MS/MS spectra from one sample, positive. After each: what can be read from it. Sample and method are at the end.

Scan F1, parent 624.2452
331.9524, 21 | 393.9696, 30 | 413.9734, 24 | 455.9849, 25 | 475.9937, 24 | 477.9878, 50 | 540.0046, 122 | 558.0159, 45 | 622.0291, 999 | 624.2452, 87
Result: The ion is C29H39N5NaO7S+. This ion alone may not settle the call. Some main peaks are unassigned, so the spectrum may be mixed. tR 304 s.

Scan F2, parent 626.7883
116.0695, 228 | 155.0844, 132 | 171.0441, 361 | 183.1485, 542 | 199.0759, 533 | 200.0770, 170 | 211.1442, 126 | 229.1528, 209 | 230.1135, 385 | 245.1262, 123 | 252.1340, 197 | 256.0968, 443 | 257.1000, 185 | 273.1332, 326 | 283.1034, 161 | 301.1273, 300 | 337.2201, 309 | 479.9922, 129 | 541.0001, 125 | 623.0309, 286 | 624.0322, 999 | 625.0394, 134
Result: By mass alone: 116.0695 C5H10NO2+. No formula scored well. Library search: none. tR 369 s.

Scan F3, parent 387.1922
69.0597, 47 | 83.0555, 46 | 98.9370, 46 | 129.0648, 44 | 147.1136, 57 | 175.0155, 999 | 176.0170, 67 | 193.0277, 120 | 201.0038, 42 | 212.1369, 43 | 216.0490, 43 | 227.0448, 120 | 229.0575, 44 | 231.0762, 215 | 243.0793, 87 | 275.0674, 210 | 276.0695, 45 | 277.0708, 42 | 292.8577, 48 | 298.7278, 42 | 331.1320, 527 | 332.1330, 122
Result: Best ion formula, uncertain: C21H27N2O5+. This ion alone may not settle the call. tR 415 s.
Assigned peaks: 331.1320 = C17H19N2O5+ loss of C4H8; 275.0674 = C13H11N2O5+; 231.0762 = C12H11N2O3+; 227.0448 = C12H7N2O3+; 147.1136 = C6H15N2O2+; 129.0648 = C5H9N2O2+

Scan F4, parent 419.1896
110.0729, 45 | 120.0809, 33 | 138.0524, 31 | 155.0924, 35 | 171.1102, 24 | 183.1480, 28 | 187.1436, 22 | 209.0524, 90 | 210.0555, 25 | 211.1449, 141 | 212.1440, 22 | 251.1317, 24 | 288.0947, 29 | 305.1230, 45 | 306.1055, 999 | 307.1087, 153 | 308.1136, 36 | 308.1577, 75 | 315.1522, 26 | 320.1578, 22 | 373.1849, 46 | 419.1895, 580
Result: Likely formula C18H28N4O6 ([M+Na]+, ion C18H28N4NaO6+). tR 230 s.
Possible structures for C18H28N4O6 [M+Na]+ (probability): CCC(C)C(NC(=O)C1CCCN1C(=O)CNC(=O)C1CCC(=O)N1)C(=O)O (in silico) (0.15); CC(C)CC(NC(=O)C1CCCN1C(=O)CNC(=O)C1CCC(=O)N1)C(=O)O (in silico) (0.05); not listed (0.80)
Assigned peaks: 419.1895 = precursor; 373.1849 = C17H26N4NaO4+ loss of CH2O2; 308.1577 = C13H23N3NaO4+; 306.1055 = C12H17N3NaO5+

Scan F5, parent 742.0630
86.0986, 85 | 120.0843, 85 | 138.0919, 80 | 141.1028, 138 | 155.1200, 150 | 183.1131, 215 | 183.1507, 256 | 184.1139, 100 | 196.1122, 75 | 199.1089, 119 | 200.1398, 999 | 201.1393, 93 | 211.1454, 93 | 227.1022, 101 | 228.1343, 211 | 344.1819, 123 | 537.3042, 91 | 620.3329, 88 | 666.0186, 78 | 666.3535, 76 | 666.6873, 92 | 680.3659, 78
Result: By mass alone: 155.1200 C8H15N2O+, 86.0986 C5H12N+. No formula scored well. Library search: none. tR 344 s.

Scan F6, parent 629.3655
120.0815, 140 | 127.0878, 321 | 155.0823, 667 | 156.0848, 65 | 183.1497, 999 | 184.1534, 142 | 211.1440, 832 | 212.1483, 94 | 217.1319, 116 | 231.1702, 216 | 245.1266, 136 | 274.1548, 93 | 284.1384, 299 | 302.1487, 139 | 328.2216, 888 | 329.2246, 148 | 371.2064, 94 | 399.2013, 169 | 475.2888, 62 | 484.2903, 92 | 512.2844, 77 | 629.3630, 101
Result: Tentatively CCC(C)C(NC(=O)C1CCCN1C(=O)C(Cc1ccccc1)NC(=O)C1CCCN1C(=O)CN)C(=O)NC(C(=O)O)C(C)C or a related isomer (C32H48N6O7, [M+H]+). Likely class: Polypeptides. tR 299 s.
Possible structures for C32H48N6O7 [M+H]+ (probability): CCC(C)C(NC(=O)C1CCCN1C(=O)C(Cc1ccccc1)NC(=O)C1CCCN1C(=O)CN)C(=O)NC(C(=O)O)C(C)C (0.42); CC(C)CC(NC(=O)C1CCCN1C(=O)C(Cc1ccccc1)NC(=O)C1CCCN1C(=O)CN)C(=O)NC(C(=O)O)C(C)C (in silico) (0.07); not listed (0.51)
Assigned peaks: 629.3630 = precursor; 512.2844 = C27H38N5O5+; 484.2903 = C26H38N5O4+; 231.1702 = C11H23N2O3+; 211.1440 = C11H19N2O2+; 183.1497 = C10H19N2O+; 155.0823 = C7H11N2O2+; 127.0878 = C6H11N2O+; 120.0815 = C8H10N+

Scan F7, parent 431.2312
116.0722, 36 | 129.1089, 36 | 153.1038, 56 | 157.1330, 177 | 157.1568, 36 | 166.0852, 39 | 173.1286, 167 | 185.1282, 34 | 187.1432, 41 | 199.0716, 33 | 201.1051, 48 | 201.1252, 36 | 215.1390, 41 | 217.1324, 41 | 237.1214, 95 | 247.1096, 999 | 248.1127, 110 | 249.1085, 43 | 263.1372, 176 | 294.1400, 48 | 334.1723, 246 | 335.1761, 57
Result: Tentatively CSCCC(NC(=O)C1CCCN1C(=O)C(CC(C)C)NC(=O)C(C)N)C(=O)O or a related isomer (C19H34N4O5S, [M+H]+). Likely class: Polypeptides. tR 238 s.
Possible structures for C19H34N4O5S [M+H]+ (probability): CCC(C)C(NC(=O)C(C)N)C(=O)N1CCCC1C(=O)NC(CCSC)C(=O)O (0.30); CSCCC(NC(=O)C1CCCN1C(=O)C(CC(C)C)NC(=O)C(C)N)C(=O)O (0.16); not listed (0.54)
Assigned peaks: 294.1400 = C12H24NO5S+; 247.1096 = C10H19N2O3S+; 237.1214 = C7H17N4O5+; 215.1390 = C10H19N2O3+; 187.1432 = C9H19N2O2+; 173.1286 = C8H17N2O2+; 157.1330 = C8H17N2O+; 153.1038 = C8H13N2O+

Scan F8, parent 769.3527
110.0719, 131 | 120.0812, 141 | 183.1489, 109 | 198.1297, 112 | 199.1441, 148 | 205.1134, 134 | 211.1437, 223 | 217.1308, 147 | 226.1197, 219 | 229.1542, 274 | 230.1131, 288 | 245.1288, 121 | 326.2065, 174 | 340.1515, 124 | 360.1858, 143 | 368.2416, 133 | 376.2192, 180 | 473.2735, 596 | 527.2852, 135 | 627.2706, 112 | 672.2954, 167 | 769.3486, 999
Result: Likely formula C39H50N6O9 ([M+Na]+, ion C39H50N6NaO9+). This ion alone may not settle the call. tR 324 s.
Assigned peaks: 769.3486 = precursor; 198.1297 = C14H16N+; 120.0812 = C8H10N+; 110.0719 = C5H8N3+

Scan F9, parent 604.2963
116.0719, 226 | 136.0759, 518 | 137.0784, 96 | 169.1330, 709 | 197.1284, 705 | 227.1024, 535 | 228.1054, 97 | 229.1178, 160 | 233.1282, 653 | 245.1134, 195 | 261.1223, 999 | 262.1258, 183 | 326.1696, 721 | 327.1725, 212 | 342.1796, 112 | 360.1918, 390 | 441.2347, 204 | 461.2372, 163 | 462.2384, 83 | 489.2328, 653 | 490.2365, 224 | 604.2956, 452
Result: Likely beta-casochemotide-1, CC(C)C(NC(=O)C1CCCN1C(=O)C(N)Cc1ccc(O)cc1)C(=O)NC(CCC(=O)O)C(=O)N1CCCC1C(=O)O or a close isomer (C29H41N5O9, [M+H]+). Likely class: Polypeptides. tR 231 s.
Possible structures for C29H41N5O9 [M+H]+ (probability): beta-casochemotide-1, CC(C)C(NC(=O)C1CCCN1C(=O)C(N)Cc1ccc(O)cc1)C(=O)NC(CCC(=O)O)C(=O)N1CCCC1C(=O)O (0.74); not listed (0.26)
Assigned peaks: 604.2956 = precursor; 489.2328 = C24H33N4O7+; 461.2372 = C23H33N4O6+; 245.1134 = C10H17N2O5+; 233.1282 = C13H17N2O2+; 227.1024 = C10H15N2O4+; 197.1284 = C10H17N2O2+; 169.1330 = C9H17N2O+; 136.0759 = C8H10NO+; 116.0719 = C5H10NO2+

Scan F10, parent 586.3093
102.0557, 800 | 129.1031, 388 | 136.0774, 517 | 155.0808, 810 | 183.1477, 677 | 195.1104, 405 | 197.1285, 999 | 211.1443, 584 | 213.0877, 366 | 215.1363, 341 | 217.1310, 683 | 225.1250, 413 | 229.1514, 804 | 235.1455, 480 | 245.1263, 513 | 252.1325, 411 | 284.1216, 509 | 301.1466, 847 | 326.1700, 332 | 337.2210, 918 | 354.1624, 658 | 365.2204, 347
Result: By mass alone: 102.0557 C4H8NO2+. No formula scored well. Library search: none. tR 301 s.

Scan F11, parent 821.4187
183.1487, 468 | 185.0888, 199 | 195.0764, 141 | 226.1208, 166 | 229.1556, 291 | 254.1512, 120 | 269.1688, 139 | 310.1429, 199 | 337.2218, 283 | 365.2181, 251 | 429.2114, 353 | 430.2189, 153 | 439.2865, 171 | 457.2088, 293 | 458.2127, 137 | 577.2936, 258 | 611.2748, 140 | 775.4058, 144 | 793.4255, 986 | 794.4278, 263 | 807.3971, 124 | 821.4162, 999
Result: Likely formula C41H56N8O10 ([M+H]+, ion C41H57N8O10+). This scan alone may not settle the call. tR 338 s.
Assigned peaks: 821.4162 = precursor; 807.3971 = C40H55N8O10+ loss of CH2; 793.4255 = C40H57N8O9+ loss of CO; 254.1512 = C12H20N3O3+; 229.1556 = C11H21N2O3+; 183.1487 = C10H19N2O+

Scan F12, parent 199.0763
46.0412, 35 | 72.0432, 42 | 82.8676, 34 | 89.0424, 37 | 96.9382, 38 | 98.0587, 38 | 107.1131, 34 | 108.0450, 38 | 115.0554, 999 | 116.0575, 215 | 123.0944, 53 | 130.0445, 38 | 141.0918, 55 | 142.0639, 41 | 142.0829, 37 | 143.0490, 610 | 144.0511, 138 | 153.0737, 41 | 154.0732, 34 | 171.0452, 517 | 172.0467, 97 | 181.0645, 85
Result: Likely formula C13H10O2 ([M+H]+, ion C13H11O2+). This scan alone may not settle the call. tR 378 s.
Assigned peaks: 181.0645 = C13H9O+ loss of H2O; 171.0452 = C11H7O2+ loss of C2H4; 143.0490 = C10H7O+ loss of C3H4O; 115.0554 = C9H7+ loss of C4H4O2

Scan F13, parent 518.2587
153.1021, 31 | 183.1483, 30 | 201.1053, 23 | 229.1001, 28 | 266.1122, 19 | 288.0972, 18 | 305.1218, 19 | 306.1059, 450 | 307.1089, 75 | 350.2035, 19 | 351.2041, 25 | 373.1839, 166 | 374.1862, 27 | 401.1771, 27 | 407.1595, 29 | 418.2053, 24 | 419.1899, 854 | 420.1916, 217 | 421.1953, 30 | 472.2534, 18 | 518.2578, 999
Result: Likely formula C23H37N5O7 ([M+Na]+, ion C23H37N5NaO7+). tR 259 s.
Assigned peaks: 518.2578 = precursor; 373.1839 = C17H26N4NaO4+

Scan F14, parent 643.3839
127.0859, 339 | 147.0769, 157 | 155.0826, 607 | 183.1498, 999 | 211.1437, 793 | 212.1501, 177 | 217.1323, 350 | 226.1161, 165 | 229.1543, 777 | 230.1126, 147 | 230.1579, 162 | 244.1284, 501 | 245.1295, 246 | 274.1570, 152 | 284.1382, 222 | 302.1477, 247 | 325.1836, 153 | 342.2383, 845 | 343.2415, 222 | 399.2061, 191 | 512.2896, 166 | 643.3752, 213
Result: Likely formula C33H50N6O7 ([M+H]+, ion C33H51N6O7+). Likely class: Polypeptides. tR 313 s.
Possible structures for C33H50N6O7 [M+H]+ (probability): CCC(C)C(NC(=O)C1CCCN1C(=O)C(Cc1ccccc1)NC(=O)C1CCCN1C(=O)CN)C(=O)NC(CC(C)C)C(=O)O (0.14); CCC(C)C(NC(=O)C(NC(=O)C1CCCN1C(=O)C(Cc1ccccc1)NC(=O)C1CCCN1C(=O)CN)C(C)CC)C(=O)O (0.09); CC(C)CC(NC(=O)C(CC(C)C)NC(=O)C1CCCN1C(=O)C(Cc1ccccc1)NC(=O)C1CCCN1C(=O)CN)C(=O)O (in silico) (0.04); not listed (0.73)
Assigned peaks: 399.2061 = C21H27N4O4+; 229.1543 = C11H21N2O3+; 226.1161 = C5H16N5O5+; 212.1501 = C9H18N5O+; 211.1437 = C11H19N2O2+; 183.1498 = C10H19N2O+; 155.0826 = C7H11N2O2+; 147.0769 = C5H11N2O3+; 127.0859 = C6H11N2O+

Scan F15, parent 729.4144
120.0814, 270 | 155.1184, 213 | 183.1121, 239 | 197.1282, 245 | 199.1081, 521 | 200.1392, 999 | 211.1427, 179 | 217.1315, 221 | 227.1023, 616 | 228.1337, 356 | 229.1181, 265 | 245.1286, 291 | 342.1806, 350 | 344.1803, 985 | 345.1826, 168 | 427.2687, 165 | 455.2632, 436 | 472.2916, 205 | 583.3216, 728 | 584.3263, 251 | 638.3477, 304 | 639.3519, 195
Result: Precursor loses C3H9NO2 to 638.3477. No formula scored well. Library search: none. tR 343 s.

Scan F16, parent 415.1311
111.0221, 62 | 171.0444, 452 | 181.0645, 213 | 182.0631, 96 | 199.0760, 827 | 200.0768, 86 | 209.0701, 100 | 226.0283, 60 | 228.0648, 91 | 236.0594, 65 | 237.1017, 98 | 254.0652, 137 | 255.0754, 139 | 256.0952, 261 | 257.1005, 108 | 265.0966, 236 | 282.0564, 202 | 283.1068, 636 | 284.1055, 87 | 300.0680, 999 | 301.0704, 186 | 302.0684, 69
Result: Likely nafcillin, CCOc1ccc2ccccc2c1C(O)=NC1C(=O)N2C1SC(C)(C)C2C(=O)O or a close isomer (C21H22N2O5S, [M+H]+). tR 410 s.
Possible structures for C21H22N2O5S [M+H]+ (probability): nafcillin, CCOc1ccc2ccccc2c1C(O)=NC1C(=O)N2C1SC(C)(C)C2C(=O)O (0.24); CCOc1ccc2ccccc2c1NC(=O)C1C(=O)N2C1SC(C)(C)C2C(=O)O (0.11); not listed (0.65)
Assigned peaks: 283.1068 = C16H15N2O3+; 265.0966 = C16H13N2O2+; 256.0952 = C15H14NO3+; 255.0754 = C14H11N2O3+; 254.0652 = C15H12NOS+; 237.1017 = C15H13N2O+; 236.0594 = C8H14NO5S+; 228.0648 = C13H10NO3+; 209.0701 = C13H9N2O+; 182.0631 = C9H12NOS+

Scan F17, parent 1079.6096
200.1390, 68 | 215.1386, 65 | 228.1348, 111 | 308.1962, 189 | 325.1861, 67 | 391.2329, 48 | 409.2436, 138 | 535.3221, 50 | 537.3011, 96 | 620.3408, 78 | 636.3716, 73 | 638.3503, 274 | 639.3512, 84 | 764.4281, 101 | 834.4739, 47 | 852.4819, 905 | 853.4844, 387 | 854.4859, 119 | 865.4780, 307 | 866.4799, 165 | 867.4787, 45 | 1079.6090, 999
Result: Tentatively CCC(C)C(NC(=O)C(N)CC(N)=O)C(=O)N1CCCC1C(=O)N1CCCC1C(=O)NC(CC(C)C)C(=O)NC(C(=O)NC(CCC(N)=O)C(=O)NC(C(=O)N1CCCC1C(=O)NC(C(=O)O)C(C)C)C(C)O)C(C)O or a related isomer (C49H82N12O15, [M+H]+). Likely class: Polypeptides. tR 276 s.
Possible structures for C49H82N12O15 [M+H]+ (probability): CCC(C)C(NC(=O)C(N)CC(N)=O)C(=O)N1CCCC1C(=O)N1CCCC1C(=O)NC(CC(C)C)C(=O)NC(C(=O)NC(CCC(N)=O)C(=O)NC(C(=O)N1CCCC1C(=O)NC(C(=O)O)C(C)C)C(C)O)C(C)O (0.34); CC(C)CC(NC(=O)C1CCCN1C(=O)C1CCCN1C(=O)C(CC(C)C)NC(=O)C(N)CC(N)=O)C(=O)NC(C(=O)NC(CCC(N)=O)C(=O)NC(C(=O)N1CCCC1C(=O)NC(C(=O)O)C(C)C)C(C)O)C(C)O (in silico) (0.03); not listed (0.63)

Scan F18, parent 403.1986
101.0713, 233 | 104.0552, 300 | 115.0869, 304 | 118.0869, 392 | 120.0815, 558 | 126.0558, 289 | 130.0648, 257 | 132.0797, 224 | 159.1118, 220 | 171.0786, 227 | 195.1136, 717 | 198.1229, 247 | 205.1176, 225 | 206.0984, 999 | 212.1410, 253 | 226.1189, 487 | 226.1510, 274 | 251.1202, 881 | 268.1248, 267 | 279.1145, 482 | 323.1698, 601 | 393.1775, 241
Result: By mass alone: 118.0869 C5H12NO2+, 115.0869 C5H11N2O+, 101.0713 C4H9N2O+. Tentative formulas, best first: C20H27N4O5+ (87% of fragment height). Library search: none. tR 266 s.

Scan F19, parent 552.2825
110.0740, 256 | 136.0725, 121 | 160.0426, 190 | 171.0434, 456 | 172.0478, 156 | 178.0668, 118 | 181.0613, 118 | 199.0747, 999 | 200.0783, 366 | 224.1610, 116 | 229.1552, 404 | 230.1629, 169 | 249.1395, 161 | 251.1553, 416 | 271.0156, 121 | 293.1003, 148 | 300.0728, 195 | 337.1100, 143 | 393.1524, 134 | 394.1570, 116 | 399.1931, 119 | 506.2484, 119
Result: No formula scored well. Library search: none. tR 383 s.

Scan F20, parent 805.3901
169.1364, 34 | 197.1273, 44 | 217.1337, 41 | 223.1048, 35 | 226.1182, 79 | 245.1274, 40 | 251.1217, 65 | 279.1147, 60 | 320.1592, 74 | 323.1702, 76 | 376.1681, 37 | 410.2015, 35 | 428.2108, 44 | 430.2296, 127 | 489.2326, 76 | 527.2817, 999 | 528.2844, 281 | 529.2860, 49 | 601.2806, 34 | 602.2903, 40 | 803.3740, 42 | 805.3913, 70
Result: Likely formula C37H56N8O10S ([M+H]+, ion C37H57N8O10S+). tR 273 s.
Possible structures for C37H56N8O10S [M+H]+ (probability): CSCCC(N)C(=O)NC(Cc1ccccc1)C(=O)N1CCCC1C(=O)N1CCCC1C(=O)NC(CCC(N)=O)C(=O)NC(CO)C(=O)NC(C(=O)O)C(C)C (in silico) (0.21); not listed (0.79)
Assigned peaks: 805.3913 = precursor; 226.1182 = C10H16N3O3+; 217.1337 = C13H17N2O+

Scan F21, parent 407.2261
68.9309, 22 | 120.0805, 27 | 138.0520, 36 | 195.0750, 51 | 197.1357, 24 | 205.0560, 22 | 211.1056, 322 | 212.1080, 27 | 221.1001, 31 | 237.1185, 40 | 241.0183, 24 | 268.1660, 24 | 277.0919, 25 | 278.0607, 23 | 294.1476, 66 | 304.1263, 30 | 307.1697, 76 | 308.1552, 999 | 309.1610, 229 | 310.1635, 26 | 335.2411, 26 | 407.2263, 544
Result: Likely formula C18H32N4O5 ([M+Na]+, ion C18H32N4NaO5+). tR 224 s.

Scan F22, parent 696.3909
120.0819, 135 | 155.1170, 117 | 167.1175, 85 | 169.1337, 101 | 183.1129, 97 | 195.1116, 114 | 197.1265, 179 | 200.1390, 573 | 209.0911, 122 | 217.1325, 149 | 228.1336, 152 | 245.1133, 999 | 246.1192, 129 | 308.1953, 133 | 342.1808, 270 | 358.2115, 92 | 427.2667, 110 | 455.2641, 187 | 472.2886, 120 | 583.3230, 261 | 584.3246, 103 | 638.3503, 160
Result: No formula scored well. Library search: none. tR 335 s.

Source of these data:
Instrument: maxis
Preparation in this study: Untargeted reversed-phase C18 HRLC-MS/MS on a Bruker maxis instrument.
Run details: medium: CA-MHB; run type: medium control
Dataset: UCSD U01 iARM Preliminary Metabolomics Untargeted RP-C18
Repository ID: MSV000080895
